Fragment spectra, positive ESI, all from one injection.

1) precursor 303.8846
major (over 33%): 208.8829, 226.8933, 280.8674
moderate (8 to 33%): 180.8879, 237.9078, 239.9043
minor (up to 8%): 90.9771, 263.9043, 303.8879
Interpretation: Reads as inorganic or metal-containing ion. tR 4.4 min.

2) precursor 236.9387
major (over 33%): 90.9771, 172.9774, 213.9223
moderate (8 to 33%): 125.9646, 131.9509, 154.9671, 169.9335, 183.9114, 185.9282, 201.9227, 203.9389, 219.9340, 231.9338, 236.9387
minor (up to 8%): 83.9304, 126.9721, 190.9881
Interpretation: Reads as inorganic or metal-containing ion. tR 4.5 min.

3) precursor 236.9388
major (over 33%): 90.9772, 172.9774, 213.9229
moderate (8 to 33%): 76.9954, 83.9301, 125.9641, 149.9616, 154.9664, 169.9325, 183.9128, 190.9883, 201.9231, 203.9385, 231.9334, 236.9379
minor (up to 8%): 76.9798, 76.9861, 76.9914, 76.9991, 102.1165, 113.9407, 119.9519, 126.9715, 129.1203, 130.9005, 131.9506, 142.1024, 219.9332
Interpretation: Reads as inorganic or metal-containing ion. tR 4.6 min.

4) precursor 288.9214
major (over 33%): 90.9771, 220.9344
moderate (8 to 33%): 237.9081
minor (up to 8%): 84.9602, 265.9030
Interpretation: Reads as inorganic or metal-containing ion. tR 4.6 min.

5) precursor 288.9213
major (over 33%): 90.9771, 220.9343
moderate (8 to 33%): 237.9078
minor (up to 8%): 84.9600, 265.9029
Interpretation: Reads as inorganic or metal-containing ion. tR 4.7 min.

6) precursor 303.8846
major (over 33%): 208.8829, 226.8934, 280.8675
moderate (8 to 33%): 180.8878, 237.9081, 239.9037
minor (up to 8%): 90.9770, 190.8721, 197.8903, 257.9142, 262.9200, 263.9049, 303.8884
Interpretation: Reads as inorganic or metal-containing ion. tR 4.7 min.

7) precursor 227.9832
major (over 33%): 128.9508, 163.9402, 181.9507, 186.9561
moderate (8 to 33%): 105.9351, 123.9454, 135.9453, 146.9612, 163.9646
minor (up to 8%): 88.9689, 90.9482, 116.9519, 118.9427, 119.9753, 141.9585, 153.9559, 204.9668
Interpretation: Reads as inorganic or metal-containing ion. tR 4.7 min.

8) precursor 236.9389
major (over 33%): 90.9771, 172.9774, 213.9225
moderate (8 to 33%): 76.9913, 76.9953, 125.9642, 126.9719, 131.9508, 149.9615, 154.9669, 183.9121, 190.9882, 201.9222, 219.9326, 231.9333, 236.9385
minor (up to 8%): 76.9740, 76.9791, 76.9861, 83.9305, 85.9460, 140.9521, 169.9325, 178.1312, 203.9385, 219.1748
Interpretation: Reads as inorganic or metal-containing ion. tR 4.7 min.

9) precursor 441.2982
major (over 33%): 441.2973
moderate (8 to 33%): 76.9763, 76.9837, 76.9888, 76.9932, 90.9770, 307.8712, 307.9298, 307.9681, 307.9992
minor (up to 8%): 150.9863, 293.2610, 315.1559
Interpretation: Ion formula probably C26H42NaO4+. A better scan would help confirm this. tR 4.8 min.

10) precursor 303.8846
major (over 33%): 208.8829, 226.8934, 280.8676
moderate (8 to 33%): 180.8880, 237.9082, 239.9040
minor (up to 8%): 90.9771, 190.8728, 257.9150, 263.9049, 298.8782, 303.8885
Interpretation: Reads as inorganic or metal-containing ion. tR 4.8 min.

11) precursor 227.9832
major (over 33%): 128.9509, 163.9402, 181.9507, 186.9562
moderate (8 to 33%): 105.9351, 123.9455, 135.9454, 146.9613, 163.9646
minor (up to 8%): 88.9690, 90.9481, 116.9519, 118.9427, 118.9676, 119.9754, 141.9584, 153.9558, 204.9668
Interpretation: Reads as inorganic or metal-containing ion. tR 4.8 min.

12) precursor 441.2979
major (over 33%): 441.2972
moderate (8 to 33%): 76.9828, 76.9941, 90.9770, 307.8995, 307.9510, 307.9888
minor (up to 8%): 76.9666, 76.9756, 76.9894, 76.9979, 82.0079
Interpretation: Ion formula probably C26H42NaO4+. A better scan would help confirm this. tR 4.8 min.

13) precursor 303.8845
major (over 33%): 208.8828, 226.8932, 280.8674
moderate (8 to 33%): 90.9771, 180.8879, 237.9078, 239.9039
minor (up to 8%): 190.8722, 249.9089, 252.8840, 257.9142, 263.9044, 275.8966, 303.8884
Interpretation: Reads as inorganic or metal-containing ion. tR 4.9 min.

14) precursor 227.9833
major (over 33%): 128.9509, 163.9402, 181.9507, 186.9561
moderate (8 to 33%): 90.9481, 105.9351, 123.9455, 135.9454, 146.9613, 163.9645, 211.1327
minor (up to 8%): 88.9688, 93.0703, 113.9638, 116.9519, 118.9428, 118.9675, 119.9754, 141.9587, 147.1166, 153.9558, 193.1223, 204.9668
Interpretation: Reads as inorganic or metal-containing ion. tR 4.9 min.

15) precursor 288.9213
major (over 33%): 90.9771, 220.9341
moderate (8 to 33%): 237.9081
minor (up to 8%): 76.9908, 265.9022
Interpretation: Reads as inorganic or metal-containing ion. tR 4.9 min.

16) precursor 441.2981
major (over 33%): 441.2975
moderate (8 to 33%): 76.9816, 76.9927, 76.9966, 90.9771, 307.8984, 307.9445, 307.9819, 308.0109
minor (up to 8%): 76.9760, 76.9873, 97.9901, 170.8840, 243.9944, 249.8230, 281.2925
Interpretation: Ion formula probably C26H42NaO4+. A better scan would help confirm this. tR 4.9 min.

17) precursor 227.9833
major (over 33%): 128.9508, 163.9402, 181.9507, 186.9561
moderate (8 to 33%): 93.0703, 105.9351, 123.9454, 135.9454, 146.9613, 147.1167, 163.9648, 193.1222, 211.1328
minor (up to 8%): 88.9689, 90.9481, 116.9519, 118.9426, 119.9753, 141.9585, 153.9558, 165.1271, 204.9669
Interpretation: Reads as inorganic or metal-containing ion. tR 5.0 min.

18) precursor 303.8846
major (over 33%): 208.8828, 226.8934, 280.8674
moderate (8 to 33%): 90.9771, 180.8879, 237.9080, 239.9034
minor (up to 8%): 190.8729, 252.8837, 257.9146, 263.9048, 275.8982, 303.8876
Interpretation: Reads as inorganic or metal-containing ion. tR 5.0 min.

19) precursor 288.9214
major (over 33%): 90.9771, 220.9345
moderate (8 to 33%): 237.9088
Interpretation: Reads as inorganic or metal-containing ion. tR 5.0 min.

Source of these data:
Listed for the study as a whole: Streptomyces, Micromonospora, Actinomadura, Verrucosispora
MS platform: Q Exactive
Sample: material: bacterial culture crude extract; method: Q Exactive, C18, positive mode; medium: medium A1; time: 7 days; extract: ethyl acetate; strain: PTE-044
Study: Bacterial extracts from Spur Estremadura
